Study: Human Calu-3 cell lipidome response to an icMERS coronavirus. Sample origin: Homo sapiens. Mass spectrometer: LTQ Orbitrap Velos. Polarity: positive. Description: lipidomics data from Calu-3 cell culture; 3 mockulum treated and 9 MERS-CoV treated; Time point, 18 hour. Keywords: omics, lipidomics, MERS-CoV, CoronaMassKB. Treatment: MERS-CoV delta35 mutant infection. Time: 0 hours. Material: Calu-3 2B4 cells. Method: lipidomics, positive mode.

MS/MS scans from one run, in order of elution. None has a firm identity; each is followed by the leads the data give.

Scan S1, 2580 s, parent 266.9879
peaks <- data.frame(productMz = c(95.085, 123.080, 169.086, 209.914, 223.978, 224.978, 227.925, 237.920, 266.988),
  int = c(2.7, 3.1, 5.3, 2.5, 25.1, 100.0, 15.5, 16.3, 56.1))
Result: Likely inorganic or metal-containing ion. Estimated probability 0.80.

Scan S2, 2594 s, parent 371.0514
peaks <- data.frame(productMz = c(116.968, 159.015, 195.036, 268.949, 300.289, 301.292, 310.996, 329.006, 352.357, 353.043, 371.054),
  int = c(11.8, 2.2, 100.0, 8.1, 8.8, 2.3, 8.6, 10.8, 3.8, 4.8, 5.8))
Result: Likely metal adduct ion. Estimated probability 0.78.

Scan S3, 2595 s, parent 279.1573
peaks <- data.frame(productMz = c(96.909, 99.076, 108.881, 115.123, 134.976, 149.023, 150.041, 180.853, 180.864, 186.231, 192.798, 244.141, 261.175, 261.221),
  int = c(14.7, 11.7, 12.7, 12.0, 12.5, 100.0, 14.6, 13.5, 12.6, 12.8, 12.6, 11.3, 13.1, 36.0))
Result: Ion C16H23O4+, likely [M+H]+ of C16H22O4; structure open.

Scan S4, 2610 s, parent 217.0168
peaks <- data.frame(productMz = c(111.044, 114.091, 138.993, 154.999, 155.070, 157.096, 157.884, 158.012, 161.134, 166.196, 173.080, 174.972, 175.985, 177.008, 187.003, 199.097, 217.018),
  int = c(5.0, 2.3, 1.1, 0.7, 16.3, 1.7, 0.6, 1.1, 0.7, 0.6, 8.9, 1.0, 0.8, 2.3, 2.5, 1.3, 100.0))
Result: Unassigned.

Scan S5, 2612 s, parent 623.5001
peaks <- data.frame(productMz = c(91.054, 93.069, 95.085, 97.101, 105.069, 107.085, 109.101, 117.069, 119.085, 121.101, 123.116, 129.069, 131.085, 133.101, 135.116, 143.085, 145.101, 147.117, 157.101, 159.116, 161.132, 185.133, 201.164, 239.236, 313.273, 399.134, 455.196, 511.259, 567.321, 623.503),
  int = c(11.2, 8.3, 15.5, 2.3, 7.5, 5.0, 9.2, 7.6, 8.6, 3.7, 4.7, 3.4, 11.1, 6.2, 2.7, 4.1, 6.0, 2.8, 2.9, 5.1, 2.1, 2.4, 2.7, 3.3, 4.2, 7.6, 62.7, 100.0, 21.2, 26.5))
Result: The ion is C41H67O4+. This scan alone may not settle the call. Some main peaks are unassigned, so the spectrum may be mixed.

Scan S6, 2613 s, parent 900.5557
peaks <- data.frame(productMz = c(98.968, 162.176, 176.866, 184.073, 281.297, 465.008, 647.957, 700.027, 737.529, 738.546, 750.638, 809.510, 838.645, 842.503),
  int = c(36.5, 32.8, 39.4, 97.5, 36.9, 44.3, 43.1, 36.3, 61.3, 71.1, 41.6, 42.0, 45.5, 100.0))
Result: The ion is C47H83NO13P+. Another ion of the same compound would help confirm this.

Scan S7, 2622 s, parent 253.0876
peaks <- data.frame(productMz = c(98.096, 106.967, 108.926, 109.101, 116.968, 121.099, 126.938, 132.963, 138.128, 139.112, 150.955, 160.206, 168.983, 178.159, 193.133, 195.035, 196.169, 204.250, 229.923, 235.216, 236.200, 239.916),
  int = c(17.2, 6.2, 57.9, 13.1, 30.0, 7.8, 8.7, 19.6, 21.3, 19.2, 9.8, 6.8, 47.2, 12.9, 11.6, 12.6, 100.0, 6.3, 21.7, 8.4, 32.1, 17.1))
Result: By mass alone: 139.112 C9H15O+, 109.101 C8H13+.

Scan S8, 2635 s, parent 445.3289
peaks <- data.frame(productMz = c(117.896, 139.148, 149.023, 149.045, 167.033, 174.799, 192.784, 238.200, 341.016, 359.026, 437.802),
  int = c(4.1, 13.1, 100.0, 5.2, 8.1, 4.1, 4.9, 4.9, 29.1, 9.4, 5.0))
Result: Ion C28H45O4+, likely [M+H]+ of C28H44O4; structure open. Estimated probability 0.82.
Ranked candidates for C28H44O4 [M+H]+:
- CCCCCCC=CCCOC(=O)c1ccccc1C(=O)OCCCCCCCCCC (in silico): 11%
- something else: 89%
Peak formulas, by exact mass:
- 139.148 = C10H19+
- 149.023 = C8H5O3+
- 167.033 = C8H7O4+

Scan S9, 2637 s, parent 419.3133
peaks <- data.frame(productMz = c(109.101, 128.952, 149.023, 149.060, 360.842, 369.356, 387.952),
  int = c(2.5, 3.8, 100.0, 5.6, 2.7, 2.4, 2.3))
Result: Ion C26H43O4+, likely [M+H]+ of C26H42O4; structure open. Class: Benzene and substituted derivatives. This scan alone may not settle the call. Estimated probability 0.71.
Ranked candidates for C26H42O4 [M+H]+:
- Diisononyl phthalate, CC(C)CCCCCCOC(=O)c1ccccc1C(=O)OCCCCCCC(C)C: 22%
- Octyl decyl phthalate, CCCCCCCCCCOC(=O)c1ccccc1C(=O)OCCCCCCCC: 4%
- Dinonyl phthalate, CCCCCCCCCOC(=O)c1ccccc1C(=O)OCCCCCCCCC: 3%
- something else: 71%
Peak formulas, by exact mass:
- 149.023 = C8H5O3+

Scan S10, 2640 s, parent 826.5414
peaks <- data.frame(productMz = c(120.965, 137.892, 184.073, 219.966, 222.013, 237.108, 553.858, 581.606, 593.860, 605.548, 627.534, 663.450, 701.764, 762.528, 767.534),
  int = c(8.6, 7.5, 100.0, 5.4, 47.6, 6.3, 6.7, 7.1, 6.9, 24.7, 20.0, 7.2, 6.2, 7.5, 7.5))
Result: Tentative composition C41H81NO13P+. Another ion of the same compound would help confirm this. Estimated probability 0.52.
Peak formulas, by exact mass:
- 184.073 = C5H15NO4P+
- 605.548 = C39H73O4+
- 762.528 = C40H77NO10P+ loss of CH2O2 + H2O

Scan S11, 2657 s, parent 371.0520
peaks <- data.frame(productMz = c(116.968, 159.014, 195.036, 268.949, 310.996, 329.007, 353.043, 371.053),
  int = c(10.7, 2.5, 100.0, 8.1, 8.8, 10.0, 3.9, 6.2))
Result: Likely metal adduct ion. Estimated probability 0.78.

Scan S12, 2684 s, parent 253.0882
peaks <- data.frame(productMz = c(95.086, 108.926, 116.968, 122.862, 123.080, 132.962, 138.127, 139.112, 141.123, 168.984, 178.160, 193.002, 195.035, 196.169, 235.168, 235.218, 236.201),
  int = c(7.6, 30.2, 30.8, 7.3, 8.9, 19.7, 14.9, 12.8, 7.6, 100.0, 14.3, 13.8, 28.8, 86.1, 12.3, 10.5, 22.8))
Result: By mass alone: 139.112 C9H15O+, 95.086 C7H11+.

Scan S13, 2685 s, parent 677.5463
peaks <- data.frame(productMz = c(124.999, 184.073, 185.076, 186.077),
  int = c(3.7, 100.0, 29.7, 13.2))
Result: Likely inorganic or metal-containing ion. This scan alone may not settle the call. Estimated probability 0.78.

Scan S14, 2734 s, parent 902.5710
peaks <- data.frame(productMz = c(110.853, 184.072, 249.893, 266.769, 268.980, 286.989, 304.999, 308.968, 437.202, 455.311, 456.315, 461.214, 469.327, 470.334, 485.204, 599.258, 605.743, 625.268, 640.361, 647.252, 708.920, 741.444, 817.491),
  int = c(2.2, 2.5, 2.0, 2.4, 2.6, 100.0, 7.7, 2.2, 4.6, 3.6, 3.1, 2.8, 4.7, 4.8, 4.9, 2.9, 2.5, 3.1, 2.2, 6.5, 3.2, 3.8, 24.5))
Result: Tentative composition C47H85NO13P+. Another ion of the same compound would help confirm this. Estimated probability 0.64.
Peak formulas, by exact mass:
- 469.327 = C23H50O7P+

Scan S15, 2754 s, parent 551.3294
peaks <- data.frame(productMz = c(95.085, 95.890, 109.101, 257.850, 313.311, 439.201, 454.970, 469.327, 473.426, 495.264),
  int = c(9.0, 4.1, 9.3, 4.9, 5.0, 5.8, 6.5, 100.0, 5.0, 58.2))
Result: By mass alone: 109.101 C8H13+, 95.085 C7H11+.

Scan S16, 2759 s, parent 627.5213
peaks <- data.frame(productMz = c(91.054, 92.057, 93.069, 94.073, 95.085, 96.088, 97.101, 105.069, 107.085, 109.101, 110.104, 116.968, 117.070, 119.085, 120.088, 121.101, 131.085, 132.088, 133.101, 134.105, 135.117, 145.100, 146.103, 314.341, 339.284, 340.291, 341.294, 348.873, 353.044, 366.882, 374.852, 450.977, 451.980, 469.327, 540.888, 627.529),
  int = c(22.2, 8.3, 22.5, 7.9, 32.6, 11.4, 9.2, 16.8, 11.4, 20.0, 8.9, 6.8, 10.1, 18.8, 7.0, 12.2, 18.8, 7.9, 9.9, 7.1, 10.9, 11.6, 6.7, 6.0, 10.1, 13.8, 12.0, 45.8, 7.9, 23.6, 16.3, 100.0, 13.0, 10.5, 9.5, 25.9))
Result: By mass alone: 145.100 C11H13+, 135.117 C10H15+, 133.101 C10H13+, 131.085 C10H11+, 121.101 C9H13+, 119.085 C9H11+, 117.070 C9H9+, 109.101 C8H13+, 107.085 C8H11+, 105.069 C8H9+, 97.101 C7H13+, 95.085 C7H11+, 93.069 C7H9+, 91.054 C7H7+.
